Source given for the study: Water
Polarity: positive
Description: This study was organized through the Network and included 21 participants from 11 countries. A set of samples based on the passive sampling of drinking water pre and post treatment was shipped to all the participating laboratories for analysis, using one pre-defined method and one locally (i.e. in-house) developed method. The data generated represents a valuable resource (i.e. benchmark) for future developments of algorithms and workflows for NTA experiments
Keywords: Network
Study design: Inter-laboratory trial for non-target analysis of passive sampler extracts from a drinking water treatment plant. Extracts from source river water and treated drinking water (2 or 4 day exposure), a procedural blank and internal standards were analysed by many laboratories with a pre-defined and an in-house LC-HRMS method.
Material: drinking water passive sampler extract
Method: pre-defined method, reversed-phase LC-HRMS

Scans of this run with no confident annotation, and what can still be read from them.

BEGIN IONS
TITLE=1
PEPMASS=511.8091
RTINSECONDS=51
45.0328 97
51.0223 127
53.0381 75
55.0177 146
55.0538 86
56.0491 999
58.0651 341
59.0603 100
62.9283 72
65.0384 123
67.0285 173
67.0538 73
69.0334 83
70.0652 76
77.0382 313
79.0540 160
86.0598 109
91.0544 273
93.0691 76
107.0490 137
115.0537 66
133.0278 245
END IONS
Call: Fragments with one fitting formula: 107.0490 C7H7O+, 91.0544 C7H7+, 86.0598 C4H8NO+, 79.0540 C6H7+, 77.0382 C6H5+, 70.0652 C4H8N+, 69.0334 C4H5O+, 65.0384 C5H5+, 59.0603 C2H7N2+, 58.0651 C3H8N+, 56.0491 C3H6N+, 55.0538 C4H7+, 55.0177 C3H3O+. Commonly read as 91.0544 (benzyl or tropylium), though other structures fit. Formula: undetermined. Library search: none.

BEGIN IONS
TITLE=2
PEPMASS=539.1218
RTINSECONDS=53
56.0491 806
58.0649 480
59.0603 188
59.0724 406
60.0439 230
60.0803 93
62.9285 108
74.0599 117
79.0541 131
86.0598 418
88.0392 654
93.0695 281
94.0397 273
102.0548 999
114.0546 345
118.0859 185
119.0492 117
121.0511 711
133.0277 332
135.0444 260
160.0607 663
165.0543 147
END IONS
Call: Fragments with one fitting formula: 160.0607 C6H10NO4+, 118.0859 C5H12NO2+, 114.0546 C5H8NO2+, 102.0548 C4H8NO2+, 94.0397 C4H4N3+, 88.0392 C3H6NO2+, 86.0598 C4H8NO+, 79.0541 C6H7+, 74.0599 C3H8NO+, 59.0603 C2H7N2+, 58.0649 C3H8N+, 56.0491 C3H6N+. Formula: undetermined. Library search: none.

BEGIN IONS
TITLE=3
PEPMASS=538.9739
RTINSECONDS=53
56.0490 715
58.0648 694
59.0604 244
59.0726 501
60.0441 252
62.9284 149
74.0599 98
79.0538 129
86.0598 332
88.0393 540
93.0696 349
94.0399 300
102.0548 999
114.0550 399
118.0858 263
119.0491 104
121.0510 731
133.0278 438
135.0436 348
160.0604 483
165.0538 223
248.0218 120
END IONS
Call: Fragments with one fitting formula: 160.0604 C6H10NO4+, 114.0550 C5H8NO2+, 102.0548 C4H8NO2+, 94.0399 C4H4N3+, 93.0696 C7H9+, 88.0393 C3H6NO2+, 86.0598 C4H8NO+, 74.0599 C3H8NO+, 60.0441 C2H6NO+, 59.0604 C2H7N2+, 58.0648 C3H8N+, 56.0490 C3H6N+. Formula: undetermined. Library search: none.

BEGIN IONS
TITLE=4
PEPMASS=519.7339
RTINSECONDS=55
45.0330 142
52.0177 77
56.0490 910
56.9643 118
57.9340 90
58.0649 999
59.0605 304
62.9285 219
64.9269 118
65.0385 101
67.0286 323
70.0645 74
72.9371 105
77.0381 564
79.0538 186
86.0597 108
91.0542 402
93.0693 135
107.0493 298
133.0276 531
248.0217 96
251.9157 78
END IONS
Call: Fragments with one fitting formula: 107.0493 C7H7O+, 91.0542 C7H7+, 86.0597 C4H8NO+, 79.0538 C6H7+, 65.0385 C5H5+, 59.0605 C2H7N2+, 58.0649 C3H8N+. Commonly read as 91.0542 (benzyl or tropylium), though other structures fit. Formula: undetermined. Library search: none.

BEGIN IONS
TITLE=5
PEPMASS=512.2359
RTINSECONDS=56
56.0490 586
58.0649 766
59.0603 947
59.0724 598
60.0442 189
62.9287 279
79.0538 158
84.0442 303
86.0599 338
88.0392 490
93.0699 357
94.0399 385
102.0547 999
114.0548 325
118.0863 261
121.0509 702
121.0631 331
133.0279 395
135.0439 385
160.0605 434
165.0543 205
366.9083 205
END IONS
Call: Fragments with one fitting formula: 160.0605 C6H10NO4+, 118.0863 C5H12NO2+, 114.0548 C5H8NO2+, 102.0547 C4H8NO2+, 94.0399 C4H4N3+, 93.0699 C7H9+, 88.0392 C3H6NO2+, 86.0599 C4H8NO+, 84.0442 C4H6NO+, 79.0538 C6H7+, 60.0442 C2H6NO+, 59.0603 C2H7N2+, 58.0649 C3H8N+. Commonly read as 84.0442 (glutamate or glutamine fragment), though other structures fit. Formula: undetermined. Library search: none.

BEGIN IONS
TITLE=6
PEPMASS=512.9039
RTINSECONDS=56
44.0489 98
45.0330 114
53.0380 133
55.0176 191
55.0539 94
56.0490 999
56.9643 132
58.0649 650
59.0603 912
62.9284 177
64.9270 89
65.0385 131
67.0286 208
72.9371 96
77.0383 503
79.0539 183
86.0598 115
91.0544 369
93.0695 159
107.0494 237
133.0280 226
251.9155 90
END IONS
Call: Fragments with one fitting formula: 107.0494 C7H7O+, 93.0695 C7H9+, 91.0544 C7H7+, 86.0598 C4H8NO+, 79.0539 C6H7+, 77.0383 C6H5+, 65.0385 C5H5+, 59.0603 C2H7N2+, 58.0649 C3H8N+, 55.0539 C4H7+, 55.0176 C3H3O+. Commonly read as 91.0544 (benzyl or tropylium), though other structures fit. Formula: undetermined. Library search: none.

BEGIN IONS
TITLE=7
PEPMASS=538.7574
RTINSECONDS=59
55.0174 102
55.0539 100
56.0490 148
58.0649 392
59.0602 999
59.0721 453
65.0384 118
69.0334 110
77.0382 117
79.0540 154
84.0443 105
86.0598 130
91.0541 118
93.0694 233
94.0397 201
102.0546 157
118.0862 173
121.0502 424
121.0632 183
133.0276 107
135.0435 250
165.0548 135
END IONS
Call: Fragments with one fitting formula: 118.0862 C5H12NO2+, 102.0546 C4H8NO2+, 94.0397 C4H4N3+, 91.0541 C7H7+, 86.0598 C4H8NO+, 84.0443 C4H6NO+, 79.0540 C6H7+, 77.0382 C6H5+, 69.0334 C4H5O+, 65.0384 C5H5+, 59.0602 C2H7N2+, 58.0649 C3H8N+, 55.0539 C4H7+, 55.0174 C3H3O+. Formula: undetermined. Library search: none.

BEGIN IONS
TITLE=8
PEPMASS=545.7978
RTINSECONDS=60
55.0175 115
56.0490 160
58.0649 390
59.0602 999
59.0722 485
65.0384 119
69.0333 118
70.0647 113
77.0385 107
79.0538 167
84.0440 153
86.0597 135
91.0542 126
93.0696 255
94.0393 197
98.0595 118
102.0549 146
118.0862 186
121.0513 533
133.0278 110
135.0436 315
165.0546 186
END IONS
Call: Fragments with one fitting formula: 118.0862 C5H12NO2+, 102.0549 C4H8NO2+, 93.0696 C7H9+, 91.0542 C7H7+, 86.0597 C4H8NO+, 84.0440 C4H6NO+, 79.0538 C6H7+, 77.0385 C6H5+, 70.0647 C4H8N+, 69.0333 C4H5O+, 65.0384 C5H5+, 59.0602 C2H7N2+, 58.0649 C3H8N+, 55.0175 C3H3O+. Commonly read as 84.0440 (glutamate or glutamine fragment), though other structures fit. Formula: undetermined. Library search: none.
